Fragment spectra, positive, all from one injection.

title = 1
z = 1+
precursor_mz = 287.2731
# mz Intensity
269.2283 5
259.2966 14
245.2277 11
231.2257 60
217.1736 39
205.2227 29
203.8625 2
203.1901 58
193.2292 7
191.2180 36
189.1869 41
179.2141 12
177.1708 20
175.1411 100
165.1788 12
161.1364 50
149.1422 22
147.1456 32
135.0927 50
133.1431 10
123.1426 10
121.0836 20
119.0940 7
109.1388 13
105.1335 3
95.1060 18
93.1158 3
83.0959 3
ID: The ion is C21H35+. This scan alone may not settle the call. Some main peaks are unassigned, so the spectrum may be mixed. Eluted at 29.4 min.

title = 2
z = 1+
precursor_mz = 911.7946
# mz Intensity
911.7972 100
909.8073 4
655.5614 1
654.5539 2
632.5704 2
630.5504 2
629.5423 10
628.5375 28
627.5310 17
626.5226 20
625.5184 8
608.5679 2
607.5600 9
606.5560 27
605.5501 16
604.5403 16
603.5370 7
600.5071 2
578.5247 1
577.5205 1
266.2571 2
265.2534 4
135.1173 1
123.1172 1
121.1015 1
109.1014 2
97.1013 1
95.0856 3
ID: The ion is C57H106NaO6+. Likely class: Glycerolipids. What was isolated is the M+2 isotope of that ion. Eluted at 28.8 min.

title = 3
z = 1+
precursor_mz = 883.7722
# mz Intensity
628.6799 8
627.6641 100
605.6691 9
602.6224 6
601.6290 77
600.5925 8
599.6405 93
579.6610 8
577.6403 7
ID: The ion is C55H104NaO6+. This scan alone may not settle the call. Eluted at 28.9 min.

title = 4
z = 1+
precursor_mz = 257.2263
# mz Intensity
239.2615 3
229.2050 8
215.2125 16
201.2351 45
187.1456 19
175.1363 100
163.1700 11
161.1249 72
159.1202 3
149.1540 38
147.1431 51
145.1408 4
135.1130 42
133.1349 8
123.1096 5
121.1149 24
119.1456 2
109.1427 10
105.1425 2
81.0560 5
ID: The ion is C19H29+. This scan alone may not settle the call. Some main peaks are unassigned, so the spectrum may be mixed. Eluted at 29.3 min.

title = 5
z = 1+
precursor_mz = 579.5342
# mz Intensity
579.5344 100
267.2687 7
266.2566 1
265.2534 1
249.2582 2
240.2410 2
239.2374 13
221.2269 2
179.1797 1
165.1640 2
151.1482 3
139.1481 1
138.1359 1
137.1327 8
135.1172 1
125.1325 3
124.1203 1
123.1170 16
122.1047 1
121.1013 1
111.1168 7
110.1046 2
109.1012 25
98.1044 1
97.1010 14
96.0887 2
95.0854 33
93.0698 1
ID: Tentative composition C37H71O4+. Eluted at 28.8 min.
Assigned peaks: 95.0854 C7H11+; 97.1010 C7H13+; 109.1012 C8H13+; 111.1168 C8H15+; 121.1013 C9H13+; 123.1170 C9H15+; 125.1325 C9H17+; 135.1172 C10H15+; 137.1327 C10H17+; 151.1482 C11H19+; 165.1640 C12H21+; 221.2269 C16H29+; 239.2374 C16H31O+; 249.2582 C18H33+; 267.2687 C18H35O+; 579.5344 C37H71O4+ (precursor)

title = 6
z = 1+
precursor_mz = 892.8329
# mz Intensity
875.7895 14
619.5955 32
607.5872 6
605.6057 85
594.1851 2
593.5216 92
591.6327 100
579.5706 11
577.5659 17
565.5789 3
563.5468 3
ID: Tentative composition C56H110NO6+. Eluted at 29.1 min.

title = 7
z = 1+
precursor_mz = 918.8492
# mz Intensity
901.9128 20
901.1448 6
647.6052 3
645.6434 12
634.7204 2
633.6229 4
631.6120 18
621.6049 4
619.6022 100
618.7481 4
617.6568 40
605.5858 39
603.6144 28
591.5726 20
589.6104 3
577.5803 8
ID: C58H112NO6+; most likely C58H108O6 as [M+NH4]+. No structure assigned. Eluted at 29.1 min.
Assigned peaks: 591.5726 C39H75O3+; 605.5858 C40H77O3+; 619.6022 C41H79O3+

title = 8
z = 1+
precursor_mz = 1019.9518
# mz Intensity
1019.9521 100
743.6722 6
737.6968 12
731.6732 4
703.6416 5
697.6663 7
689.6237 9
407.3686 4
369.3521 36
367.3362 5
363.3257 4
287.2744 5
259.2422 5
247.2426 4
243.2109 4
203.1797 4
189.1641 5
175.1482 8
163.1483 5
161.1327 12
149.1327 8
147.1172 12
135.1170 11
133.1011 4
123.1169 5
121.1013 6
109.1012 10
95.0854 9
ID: C72H123O2+; most likely C72H122O2 as [M+H]+. No structure assigned. This scan alone may not settle the call. Eluted at 29.3 min.
Assigned peaks: 95.0854 C7H11+; 109.1012 C8H13+; 121.1013 C9H13+; 123.1169 C9H15+; 133.1011 C10H13+; 135.1170 C10H15+; 147.1172 C11H15+; 149.1327 C11H17+; 161.1327 C12H17+; 163.1483 C12H19+; 175.1482 C13H19+; 189.1641 C14H21+; 203.1797 C15H23+; 243.2109 C18H27+; 247.2426 C18H31+; 259.2422 C19H31+; 287.2744 C21H35+; 363.3257 C24H43O2+; 367.3362 C27H43+; 369.3521 C27H45+; 407.3686 C30H47+; 689.6237 C48H81O2+; 697.6663 C51H85+; 703.6416 C49H83O2+; 731.6732 C51H87O2+; 737.6968 C54H89+; 743.6722 C52H87O2+; 1019.9521 C72H123O2+ (precursor)
Ranked candidates for C72H122O2 [M+H]+: 0.25 CC(C)CCCC(C)C1CCC2C3CC=C4CC(CCCCCCCCC=CCCCCCCCC(=O)OC5CCC6(C)C(=CCC7C6CCC6(C)C(C(C)CCCC(C)C)CCC76)C5)CCC4(C)C3CCC12C; 0.75 not listed

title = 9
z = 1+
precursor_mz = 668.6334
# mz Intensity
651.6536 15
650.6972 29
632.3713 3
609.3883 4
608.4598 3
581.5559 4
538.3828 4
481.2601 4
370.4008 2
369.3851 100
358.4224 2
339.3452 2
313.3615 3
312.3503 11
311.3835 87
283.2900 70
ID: The ion is C45H82NO2+. This scan alone may not settle the call. Some main peaks are unassigned, so the spectrum may be mixed. Eluted at 29.2 min.

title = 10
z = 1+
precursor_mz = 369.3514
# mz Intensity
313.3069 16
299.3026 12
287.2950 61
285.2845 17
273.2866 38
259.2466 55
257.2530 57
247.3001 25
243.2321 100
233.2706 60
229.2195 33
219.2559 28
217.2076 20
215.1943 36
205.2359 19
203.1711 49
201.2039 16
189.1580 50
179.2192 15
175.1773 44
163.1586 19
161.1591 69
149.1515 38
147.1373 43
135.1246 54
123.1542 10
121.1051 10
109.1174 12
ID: Tentative composition C27H45+. This scan alone may not settle the call. Some main peaks are unassigned, so the spectrum may be mixed. Eluted at 29.3 min.

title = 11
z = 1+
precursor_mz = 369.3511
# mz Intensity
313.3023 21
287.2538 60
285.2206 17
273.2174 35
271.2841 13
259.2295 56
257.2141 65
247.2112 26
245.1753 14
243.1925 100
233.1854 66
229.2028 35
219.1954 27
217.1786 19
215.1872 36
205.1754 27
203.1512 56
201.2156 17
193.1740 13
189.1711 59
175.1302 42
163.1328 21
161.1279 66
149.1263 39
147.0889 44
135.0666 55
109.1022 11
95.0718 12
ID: The ion is C27H45+. This scan alone may not settle the call. Some main peaks are unassigned, so the spectrum may be mixed. Eluted at 28.8 min.

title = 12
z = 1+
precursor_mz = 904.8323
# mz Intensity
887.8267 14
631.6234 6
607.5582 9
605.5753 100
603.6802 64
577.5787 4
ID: The ion is C57H110NO6+. Likely class: Glycerolipids. This scan alone may not settle the call. Eluted at 28.8 min.
Assigned peaks: 603.6802 C43H87+

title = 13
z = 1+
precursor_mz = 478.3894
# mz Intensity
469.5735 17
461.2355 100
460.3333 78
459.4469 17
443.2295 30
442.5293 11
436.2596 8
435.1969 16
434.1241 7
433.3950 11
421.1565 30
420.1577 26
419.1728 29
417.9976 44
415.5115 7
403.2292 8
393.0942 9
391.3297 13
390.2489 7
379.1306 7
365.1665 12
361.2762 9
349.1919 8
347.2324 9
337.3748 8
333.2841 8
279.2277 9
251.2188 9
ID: Tentative composition C29H52NO4+. This scan alone may not settle the call. Eluted at 29.1 min.

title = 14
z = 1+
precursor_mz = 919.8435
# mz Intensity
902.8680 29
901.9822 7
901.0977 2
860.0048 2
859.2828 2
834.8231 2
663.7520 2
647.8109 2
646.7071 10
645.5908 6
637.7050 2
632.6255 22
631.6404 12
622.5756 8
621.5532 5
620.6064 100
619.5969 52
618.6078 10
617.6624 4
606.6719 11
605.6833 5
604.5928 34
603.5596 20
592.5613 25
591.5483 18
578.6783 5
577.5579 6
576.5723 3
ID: Tentative composition C57H111N2O6+. This ion alone may not settle the call. Eluted at 28.9 min.

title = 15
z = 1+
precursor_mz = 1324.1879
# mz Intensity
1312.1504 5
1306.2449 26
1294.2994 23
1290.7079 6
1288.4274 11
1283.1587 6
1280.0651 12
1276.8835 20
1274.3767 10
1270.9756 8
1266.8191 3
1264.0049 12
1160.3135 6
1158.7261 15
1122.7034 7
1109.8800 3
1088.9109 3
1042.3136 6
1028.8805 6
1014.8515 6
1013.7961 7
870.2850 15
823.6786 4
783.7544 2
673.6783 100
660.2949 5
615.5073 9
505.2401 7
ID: The ion is C90H156NaO4+. This ion alone may not settle the call. Eluted at 29.3 min.

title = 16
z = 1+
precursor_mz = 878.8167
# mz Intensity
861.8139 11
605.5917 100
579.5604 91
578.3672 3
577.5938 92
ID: Tentative composition C55H108NO6+. Eluted at 28.8 min.
Assigned peaks: 577.5938 C39H77O2+

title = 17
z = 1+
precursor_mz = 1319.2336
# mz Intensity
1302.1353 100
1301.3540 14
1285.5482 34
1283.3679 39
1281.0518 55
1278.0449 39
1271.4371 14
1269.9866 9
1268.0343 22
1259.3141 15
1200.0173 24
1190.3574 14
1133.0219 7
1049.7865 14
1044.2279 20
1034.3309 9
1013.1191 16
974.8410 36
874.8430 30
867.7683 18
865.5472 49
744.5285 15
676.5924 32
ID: Tentative composition C90H160NO4+. This ion alone may not settle the call. Eluted at 29.3 min.

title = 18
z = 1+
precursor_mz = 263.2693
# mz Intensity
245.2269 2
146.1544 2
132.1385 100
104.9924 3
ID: Tentative composition C14H35N2O2+. Eluted at 29.0 min.
Assigned peaks: 132.1385 C7H18NO+

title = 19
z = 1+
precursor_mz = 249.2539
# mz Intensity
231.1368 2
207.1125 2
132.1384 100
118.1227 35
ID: By mass alone: 132.1384 C7H18NO+, 118.1227 C6H16NO+. Eluted at 29.1 min.

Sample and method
Instrument: LTQ Velos ETD
Study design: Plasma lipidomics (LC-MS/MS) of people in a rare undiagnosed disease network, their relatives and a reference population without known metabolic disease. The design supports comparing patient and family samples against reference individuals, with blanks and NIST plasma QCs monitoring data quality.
Run type: pooled QC
Method: LC-MS/MS lipidomics positive mode
Dataset: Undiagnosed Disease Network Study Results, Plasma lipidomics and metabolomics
